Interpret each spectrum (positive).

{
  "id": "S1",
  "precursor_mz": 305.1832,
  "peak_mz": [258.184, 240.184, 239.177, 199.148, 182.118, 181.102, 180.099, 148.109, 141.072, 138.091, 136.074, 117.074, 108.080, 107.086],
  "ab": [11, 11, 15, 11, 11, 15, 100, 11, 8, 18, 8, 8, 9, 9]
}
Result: Small ions: 138.091 C8H12NO+, 108.080 C7H10N+, 107.086 C8H11+. Elutes at 5.5 min.

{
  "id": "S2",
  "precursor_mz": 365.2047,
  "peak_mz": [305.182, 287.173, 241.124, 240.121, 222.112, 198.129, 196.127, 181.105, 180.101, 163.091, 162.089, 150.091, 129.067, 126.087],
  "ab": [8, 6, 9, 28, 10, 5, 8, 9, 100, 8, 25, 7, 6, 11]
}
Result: Likely formula C19H28N2O5 ([M+H]+, ion C19H29N2O5+). (p = 0.78). Elutes at 5.4 min.
Peak formulas, by exact mass: m/z 150.091 C9H12NO+ | m/z 162.089 C10H12NO+ | m/z 180.101 C10H14NO2+ | m/z 222.112 C12H16NO3+ | m/z 240.121 C12H18NO4+ | m/z 287.173 C17H23N2O2+ | m/z 305.182 C17H25N2O3+

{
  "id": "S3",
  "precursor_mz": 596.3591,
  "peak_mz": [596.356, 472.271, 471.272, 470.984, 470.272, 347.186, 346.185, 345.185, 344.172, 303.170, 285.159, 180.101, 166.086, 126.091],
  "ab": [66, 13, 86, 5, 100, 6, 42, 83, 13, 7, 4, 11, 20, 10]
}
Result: Small ions: 166.086 C9H12NO2+, 126.091 C7H12NO+. Elutes at 5.3 min.

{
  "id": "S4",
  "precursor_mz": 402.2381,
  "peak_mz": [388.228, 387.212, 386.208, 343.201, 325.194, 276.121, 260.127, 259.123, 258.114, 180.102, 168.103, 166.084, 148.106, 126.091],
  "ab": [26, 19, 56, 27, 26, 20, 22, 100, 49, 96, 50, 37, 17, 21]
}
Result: Small ions: 148.106 C5H14N3O2+, 126.091 C7H12NO+. Elutes at 5.6 min.

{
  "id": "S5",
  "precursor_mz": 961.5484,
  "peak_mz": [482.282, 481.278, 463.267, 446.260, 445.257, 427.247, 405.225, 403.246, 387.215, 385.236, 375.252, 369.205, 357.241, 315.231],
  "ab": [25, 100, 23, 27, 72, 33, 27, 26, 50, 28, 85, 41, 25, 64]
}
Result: Best ion formula, uncertain: C52H81O16+. (p = 0.56). Elutes at 5.4 min.
Peak formulas, by exact mass: m/z 315.231 C21H31O2+ | m/z 357.241 C23H33O3+ | m/z 369.205 C23H29O4+ | m/z 375.252 C23H35O4+ | m/z 385.236 C24H33O4+ | m/z 387.215 C23H31O5+ | m/z 403.246 C24H35O5+ | m/z 405.225 C23H33O6+ | m/z 427.247 C26H35O5+ | m/z 445.257 C26H37O6+ | m/z 463.267 C26H39O7+ | m/z 481.278 C26H41O8+

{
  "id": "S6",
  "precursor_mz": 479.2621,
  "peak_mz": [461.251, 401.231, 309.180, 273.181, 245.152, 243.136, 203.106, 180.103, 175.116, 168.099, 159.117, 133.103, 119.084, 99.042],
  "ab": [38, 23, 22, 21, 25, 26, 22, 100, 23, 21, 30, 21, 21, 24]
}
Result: Best ion formula, uncertain: C26H39O8+. Elutes at 5.6 min.

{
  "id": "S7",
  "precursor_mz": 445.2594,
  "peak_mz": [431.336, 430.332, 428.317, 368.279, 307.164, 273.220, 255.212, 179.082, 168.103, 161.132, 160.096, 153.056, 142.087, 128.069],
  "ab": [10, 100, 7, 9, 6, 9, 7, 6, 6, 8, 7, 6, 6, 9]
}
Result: Small ions: 161.132 C12H17+, 160.096 C7H14NO3+. Elutes at 5.3 min.

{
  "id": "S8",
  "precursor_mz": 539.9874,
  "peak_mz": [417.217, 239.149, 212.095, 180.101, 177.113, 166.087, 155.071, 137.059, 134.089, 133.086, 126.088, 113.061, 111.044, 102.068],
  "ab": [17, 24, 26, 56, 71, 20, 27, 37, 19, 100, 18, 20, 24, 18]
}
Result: Small ions: 133.086 C6H13O3+, 111.044 C6H7O2+. Possible markers: 133.086 (polyethylene glycol unit). Elutes at 5.3 min.

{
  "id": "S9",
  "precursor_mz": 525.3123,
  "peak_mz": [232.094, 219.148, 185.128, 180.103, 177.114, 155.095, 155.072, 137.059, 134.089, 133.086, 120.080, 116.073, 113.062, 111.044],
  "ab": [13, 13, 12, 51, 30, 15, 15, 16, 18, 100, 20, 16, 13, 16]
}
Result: Small ions: 120.080 C8H10N+, 111.044 C6H7O2+. Possible markers: 120.080 (phenylalanine immonium). Elutes at 5.3 min.

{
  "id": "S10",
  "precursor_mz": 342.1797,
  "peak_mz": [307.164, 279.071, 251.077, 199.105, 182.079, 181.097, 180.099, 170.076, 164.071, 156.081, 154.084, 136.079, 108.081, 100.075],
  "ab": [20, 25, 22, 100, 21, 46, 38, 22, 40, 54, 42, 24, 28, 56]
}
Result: Small ions: 100.075 C5H10NO+. Elutes at 5.5 min.

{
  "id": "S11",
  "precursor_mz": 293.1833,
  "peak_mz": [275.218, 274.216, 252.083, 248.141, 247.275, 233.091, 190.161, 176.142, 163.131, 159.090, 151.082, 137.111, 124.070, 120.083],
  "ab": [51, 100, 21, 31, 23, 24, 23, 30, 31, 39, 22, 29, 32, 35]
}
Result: Best ion formula, uncertain: C16H25N2O3+. This scan alone may not settle the call. Some main peaks are unassigned, so the spectrum may be mixed. Elutes at 5.5 min.

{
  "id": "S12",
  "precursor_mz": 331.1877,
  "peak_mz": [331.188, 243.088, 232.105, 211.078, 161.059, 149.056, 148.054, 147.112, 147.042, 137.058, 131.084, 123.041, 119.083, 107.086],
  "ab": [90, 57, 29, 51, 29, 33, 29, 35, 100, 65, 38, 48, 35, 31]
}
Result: Likely formula C20H26O4 ([M+H]+, ion C20H27O4+). Some main peaks are unassigned, so the spectrum may be mixed. Elutes at 5.5 min.

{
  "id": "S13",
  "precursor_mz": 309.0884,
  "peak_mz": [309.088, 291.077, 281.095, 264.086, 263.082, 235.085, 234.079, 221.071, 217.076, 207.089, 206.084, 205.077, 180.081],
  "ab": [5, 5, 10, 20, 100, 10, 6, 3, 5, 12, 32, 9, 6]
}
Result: Best ion formula, uncertain: C17H14ClN4+. This spectrum alone may not be enough to confirm it. Elutes at 5.2 min.

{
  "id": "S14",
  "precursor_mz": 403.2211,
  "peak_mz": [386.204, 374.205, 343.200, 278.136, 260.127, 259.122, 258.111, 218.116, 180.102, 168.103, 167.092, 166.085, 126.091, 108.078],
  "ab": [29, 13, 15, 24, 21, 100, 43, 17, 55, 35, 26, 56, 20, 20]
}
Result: Neutral losses: C2H4O2 to 343.200. Small ions: 126.091 C7H12NO+. Elutes at 5.6 min.

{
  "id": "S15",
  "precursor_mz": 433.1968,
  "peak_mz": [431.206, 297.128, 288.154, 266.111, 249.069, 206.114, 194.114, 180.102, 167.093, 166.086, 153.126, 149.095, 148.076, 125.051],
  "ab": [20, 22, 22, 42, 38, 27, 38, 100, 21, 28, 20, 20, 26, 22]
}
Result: Unassigned. Elutes at 5.6 min.

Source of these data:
Species: Homo sapiens
Acquired on: maXis
Study design: MS/MS data were collected from human stool samples in a time course study.
Method: maXis instrument, MS/MS
Material: stool
Dataset: Human Stool Study from Human Stool
